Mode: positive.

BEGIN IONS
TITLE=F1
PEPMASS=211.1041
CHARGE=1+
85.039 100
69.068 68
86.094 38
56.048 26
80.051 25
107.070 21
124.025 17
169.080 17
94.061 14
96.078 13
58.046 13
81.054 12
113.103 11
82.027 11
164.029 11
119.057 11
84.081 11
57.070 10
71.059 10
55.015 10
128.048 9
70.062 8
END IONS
Small ions: 85.039 C3H5N2O+, 84.081 C5H10N+, 80.051 C5H6N+, 71.059 C3H7N2+, 57.070 C4H9+, 56.048 C3H6N+. RT = 45 s

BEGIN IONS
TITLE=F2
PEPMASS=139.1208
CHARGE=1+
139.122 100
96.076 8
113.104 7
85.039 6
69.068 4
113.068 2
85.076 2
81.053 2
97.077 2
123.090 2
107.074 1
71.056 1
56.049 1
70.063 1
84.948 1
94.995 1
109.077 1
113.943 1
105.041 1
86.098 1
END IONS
Small ions: 69.068 C5H9+, 56.049 C3H6N+. RT = 46 s

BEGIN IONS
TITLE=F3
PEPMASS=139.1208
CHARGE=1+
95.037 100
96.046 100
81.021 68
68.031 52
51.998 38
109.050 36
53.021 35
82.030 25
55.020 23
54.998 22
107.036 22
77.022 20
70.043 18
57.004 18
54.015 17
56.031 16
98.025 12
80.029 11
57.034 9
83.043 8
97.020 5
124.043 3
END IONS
No confident match or formula. RT = 49 s

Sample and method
Organism: Antarctic bacteria
Mass spectrometer: Agilent QTOF
Preparation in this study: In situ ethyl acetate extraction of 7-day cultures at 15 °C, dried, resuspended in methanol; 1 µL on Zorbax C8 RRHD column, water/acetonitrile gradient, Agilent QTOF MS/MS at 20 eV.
Sample: treatment: sodium nitroprusside (SNP)
Title: Genomic and metabolomic analysis of Antarctic bacteria revealed culture and elicitation conditions for the production of antimicrobial compounds
Accession: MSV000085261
